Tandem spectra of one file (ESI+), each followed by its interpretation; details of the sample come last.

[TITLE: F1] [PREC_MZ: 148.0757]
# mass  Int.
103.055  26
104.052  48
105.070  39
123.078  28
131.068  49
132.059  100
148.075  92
The ion is C9H10NO+. Some main peaks are unassigned, so the spectrum may be mixed. Observed at 4.9 min. Collision energy 15.

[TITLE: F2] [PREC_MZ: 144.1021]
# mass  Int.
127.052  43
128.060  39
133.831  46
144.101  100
The ion is C7H14NO2+. Some main peaks are unassigned, so the spectrum may be mixed. Observed at 5.1 min. Collision energy 15.

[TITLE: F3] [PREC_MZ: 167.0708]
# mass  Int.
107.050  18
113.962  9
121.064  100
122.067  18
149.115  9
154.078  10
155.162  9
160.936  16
C9H11O3+; most likely C9H10O3 as [M+H]+. No structure assigned. Observed at 4.8 min. Collision energy 15.
Fragment ions: 121.064 C8H9O+ (CH2O2 lost); 107.050 C7H7O+ (C2H4O2 lost)

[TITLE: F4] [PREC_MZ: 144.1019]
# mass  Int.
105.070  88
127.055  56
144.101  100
Tentative composition C7H14NO2+. Some main peaks are unassigned, so the spectrum may be mixed. The spectrum may be mixed. Observed at 4.8 min. Collision energy 15.

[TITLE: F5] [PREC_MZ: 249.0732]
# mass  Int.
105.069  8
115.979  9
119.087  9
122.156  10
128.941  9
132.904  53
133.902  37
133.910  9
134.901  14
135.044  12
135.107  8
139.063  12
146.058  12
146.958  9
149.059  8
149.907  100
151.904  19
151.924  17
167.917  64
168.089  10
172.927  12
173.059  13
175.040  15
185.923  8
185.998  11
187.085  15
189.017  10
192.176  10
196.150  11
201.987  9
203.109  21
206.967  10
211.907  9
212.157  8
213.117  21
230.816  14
By mass alone: 119.087 C9H11+. Observed at 4.8 min. Collision energy 15.

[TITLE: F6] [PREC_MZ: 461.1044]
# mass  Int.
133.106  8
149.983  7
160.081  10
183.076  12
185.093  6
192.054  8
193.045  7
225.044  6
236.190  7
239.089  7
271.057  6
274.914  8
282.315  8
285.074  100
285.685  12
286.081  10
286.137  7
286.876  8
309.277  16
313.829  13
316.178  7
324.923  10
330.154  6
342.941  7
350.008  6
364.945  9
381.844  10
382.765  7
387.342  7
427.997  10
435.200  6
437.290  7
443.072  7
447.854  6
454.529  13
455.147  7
Tentative composition C22H21O11+. A better scan would help confirm this. Observed at 5.1 min. Collision energy 15.

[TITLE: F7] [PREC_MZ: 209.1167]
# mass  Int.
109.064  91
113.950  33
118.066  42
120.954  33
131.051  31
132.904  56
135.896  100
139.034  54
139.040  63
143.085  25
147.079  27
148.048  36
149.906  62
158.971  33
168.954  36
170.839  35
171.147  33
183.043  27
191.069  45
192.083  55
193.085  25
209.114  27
The ion is C12H17O3+. A better scan would help confirm this. Some main peaks are unassigned, so the spectrum may be mixed. Observed at 5.0 min. Collision energy 15.

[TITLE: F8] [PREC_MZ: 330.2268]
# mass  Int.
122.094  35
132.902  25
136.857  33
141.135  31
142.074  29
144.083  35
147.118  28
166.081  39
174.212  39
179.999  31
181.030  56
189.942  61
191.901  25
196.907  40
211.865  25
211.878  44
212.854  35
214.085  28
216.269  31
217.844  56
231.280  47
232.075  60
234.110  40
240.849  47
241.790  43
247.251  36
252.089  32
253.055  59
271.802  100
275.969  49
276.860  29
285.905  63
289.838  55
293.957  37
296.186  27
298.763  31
Tentative composition C17H32NO5+. A better scan would help confirm this. Some main peaks are unassigned, so the spectrum may be mixed. Observed at 4.8 min. Collision energy 15.

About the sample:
Acquired on: Waters SYNAPT G2-S
